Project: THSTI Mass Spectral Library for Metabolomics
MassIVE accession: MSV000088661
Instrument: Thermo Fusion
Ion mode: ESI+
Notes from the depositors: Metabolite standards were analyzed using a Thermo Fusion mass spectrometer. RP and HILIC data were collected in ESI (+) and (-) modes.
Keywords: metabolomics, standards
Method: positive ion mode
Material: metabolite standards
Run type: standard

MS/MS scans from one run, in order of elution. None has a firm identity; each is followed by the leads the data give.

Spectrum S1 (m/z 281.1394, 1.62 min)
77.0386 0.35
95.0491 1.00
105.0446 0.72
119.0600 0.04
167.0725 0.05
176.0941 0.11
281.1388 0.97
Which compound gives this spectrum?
Candidate ion formulas, none certain: C16H17N4O+, score 0.78. Top candidate: [M+H]+ of C16H16N4O. Assuming C16H17N4O+: peaks explained: 119.0600 C7H7N2+, 105.0446 C6H5N2+, 95.0491 C6H7O+, 77.0386 C6H5+.

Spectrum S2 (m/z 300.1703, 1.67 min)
103.0541 0.08 [C8H7+]
105.0698 0.49 [C8H9+]
120.0806 1.00 [C8H10N+]
128.0492 0.05 [C9H6N+]
145.0761 0.06 [C9H9N2+]
146.0596 0.07 [C9H8NO+]
264.1487 0.13 [C17H18N3+ loss of 2 H2O]
282.1592 0.11 [C17H20N3O+ loss of H2O]
300.1698 0.82 [C17H22N3O2+ (precursor)]
Annotation?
Likely formula C17H21N3O2 ([M+H]+, ion C17H22N3O2+). Estimated probability 0.86.

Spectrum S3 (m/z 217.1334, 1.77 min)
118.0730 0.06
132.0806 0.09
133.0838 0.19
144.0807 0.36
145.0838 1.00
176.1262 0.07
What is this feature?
Ion formula probably C13H17N2O+. This spectrum alone may not be enough to confirm it. Some main peaks are unassigned, so the spectrum may be mixed.

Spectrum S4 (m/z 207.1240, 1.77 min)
83.0604 0.09 [C4H7N2+]
91.0540 0.14 [C7H7+]
94.0649 0.08 [C6H8N+]
103.0540 0.05 [C8H7+]
106.0650 0.11 [C7H8N+]
117.0571 0.07
118.0649 0.71 [C8H8N+ loss of C2H7N3O]
120.0804 0.05 [C8H10N+ loss of C2H5N3O]
124.0862 0.08 [C6H10N3+ loss of C4H5NO]
129.0523 0.06
130.0650 1.00 [C9H8N+ loss of CH7N3O]
131.0727 0.12 [C9H9N+•]
132.0440 0.11 [C8H6NO+ loss of C2H9N3]
132.0805 0.06 [C9H10N+ loss of CH5N3O]
133.0519 0.08
136.0755 0.94 [C8H10NO+ loss of C2H5N3]
144.0805 0.08
146.0598 0.36 [C9H8NO+ loss of CH7N3]
147.0627 0.30
148.0390 0.08
148.0754 0.67 [C9H10NO+ loss of CH5N3]
158.0595 0.16
164.0701 0.11
165.1131 0.18 [C8H13N4+ loss of C2H2O]
173.1069 0.57
174.1147 0.61
176.0701 0.18
189.1015 0.20
What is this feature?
Ion formula C10H15N4O+; adduct and structure open. A better scan would help confirm this. Estimated probability 0.91.

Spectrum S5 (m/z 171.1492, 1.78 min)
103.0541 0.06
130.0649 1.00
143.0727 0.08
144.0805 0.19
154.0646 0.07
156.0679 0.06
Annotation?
Not annotated.

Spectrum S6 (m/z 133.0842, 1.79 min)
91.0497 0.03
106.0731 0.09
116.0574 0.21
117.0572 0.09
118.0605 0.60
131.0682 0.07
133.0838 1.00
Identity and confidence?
Ion formula C9H10N+; adduct and structure open. What was isolated is the M+1 isotope of that ion.

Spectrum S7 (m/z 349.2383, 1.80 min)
132.0806 0.22 [C9H10N+]
144.0805 1.00 [C10H10N+]
174.1102 0.06
175.1225 0.39 [C11H15N2+]
Identity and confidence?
Tentatively N-Methyltryptamine, CNCCc1c[nH]c2ccccc12 (C11H14N2, [2M+H]+). Another ion of the same compound would help confirm this. Estimated probability 0.59.

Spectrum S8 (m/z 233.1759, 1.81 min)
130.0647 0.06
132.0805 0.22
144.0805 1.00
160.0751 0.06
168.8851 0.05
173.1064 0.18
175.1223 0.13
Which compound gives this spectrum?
Candidate ion formulas, none certain: C13H21N4+, score 0.61. Top candidate: [M+H]+ of C13H20N4. Assuming C13H21N4+: fragments: 175.1223 C11H15N2+, 173.1064 C11H13N2+, 144.0805 C10H10N+, 132.0805 C9H10N+, 130.0647 C9H8N+.

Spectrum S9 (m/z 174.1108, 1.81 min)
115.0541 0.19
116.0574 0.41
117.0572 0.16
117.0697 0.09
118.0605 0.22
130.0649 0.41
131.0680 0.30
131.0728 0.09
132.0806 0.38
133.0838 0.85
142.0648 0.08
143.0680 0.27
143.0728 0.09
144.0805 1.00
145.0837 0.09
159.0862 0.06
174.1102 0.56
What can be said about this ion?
Ion formula C11H13N2+; adduct and structure open. What was isolated is the M+1 isotope of that ion. Estimated probability 0.98.

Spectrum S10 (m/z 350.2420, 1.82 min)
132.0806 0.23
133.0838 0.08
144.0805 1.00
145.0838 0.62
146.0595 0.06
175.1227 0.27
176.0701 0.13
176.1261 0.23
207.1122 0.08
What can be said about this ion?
Low-mass fragments fit 146.0595 C9H8NO+, 144.0805 C10H10N+, 132.0806 C9H10N+.

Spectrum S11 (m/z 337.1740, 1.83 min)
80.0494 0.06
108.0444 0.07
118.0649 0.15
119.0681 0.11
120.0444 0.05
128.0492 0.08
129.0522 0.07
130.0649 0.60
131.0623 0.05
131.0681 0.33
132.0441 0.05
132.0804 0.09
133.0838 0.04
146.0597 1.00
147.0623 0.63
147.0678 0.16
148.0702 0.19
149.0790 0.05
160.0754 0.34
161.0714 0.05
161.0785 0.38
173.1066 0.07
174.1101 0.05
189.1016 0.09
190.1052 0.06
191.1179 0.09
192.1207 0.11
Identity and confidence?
Likely formula C20H21N3O2 ([M+H]+, ion C20H22N3O2+). What was isolated is the M+1 isotope of that ion. Estimated probability 0.82.

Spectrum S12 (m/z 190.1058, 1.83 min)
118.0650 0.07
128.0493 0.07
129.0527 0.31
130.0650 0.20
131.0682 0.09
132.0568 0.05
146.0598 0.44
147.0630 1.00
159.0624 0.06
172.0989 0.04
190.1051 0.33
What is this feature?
Ion formula C11H13N2O+; adduct and structure open. What was isolated is the M+1 isotope of that ion.

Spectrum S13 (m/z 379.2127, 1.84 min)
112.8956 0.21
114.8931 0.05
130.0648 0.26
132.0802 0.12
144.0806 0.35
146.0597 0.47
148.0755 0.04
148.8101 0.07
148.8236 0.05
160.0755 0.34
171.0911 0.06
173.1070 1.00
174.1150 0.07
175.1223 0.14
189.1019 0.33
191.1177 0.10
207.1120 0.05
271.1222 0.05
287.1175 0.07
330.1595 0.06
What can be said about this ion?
Low-mass fragments fit 173.1070 C11H13N2+, 171.0911 C11H11N2+, 144.0806 C10H10N+, 132.0802 C9H10N+, 130.0648 C9H8N+. Candidate ion formulas, none certain: C22H27N4O2+, score 0.48.

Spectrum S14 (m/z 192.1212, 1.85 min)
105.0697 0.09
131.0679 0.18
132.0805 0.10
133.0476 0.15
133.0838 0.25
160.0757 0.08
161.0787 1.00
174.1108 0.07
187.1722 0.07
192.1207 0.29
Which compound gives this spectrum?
Precursor loses CH5N to 161.0787, C3H9N to 133.0476.

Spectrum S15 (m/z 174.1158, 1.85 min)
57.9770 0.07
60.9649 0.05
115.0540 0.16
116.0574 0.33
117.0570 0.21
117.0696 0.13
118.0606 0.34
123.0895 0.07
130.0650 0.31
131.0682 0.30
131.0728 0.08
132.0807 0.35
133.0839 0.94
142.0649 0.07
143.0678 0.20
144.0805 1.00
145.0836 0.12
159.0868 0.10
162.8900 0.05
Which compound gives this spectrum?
Low-mass fragments fit 144.0805 C10H10N+, 132.0807 C9H10N+, 130.0650 C9H8N+, 117.0696 C9H9+, 115.0540 C9H7+.

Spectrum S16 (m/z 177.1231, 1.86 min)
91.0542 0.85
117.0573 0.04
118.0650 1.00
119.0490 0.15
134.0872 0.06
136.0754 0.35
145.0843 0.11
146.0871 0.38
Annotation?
Unassigned.

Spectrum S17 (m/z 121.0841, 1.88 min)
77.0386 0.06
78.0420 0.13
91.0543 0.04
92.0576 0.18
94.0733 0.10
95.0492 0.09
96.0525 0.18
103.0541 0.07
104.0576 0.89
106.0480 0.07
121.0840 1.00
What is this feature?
Ion formula C8H10N+; adduct and structure open. What was isolated is the M+1 isotope of that ion.

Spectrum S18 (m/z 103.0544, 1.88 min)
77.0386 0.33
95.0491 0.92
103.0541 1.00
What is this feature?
Ion formula probably C8H7+. Possibly formed in the source.

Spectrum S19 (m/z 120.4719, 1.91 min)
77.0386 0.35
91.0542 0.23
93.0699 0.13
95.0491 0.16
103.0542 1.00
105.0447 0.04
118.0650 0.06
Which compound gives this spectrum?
No annotation.
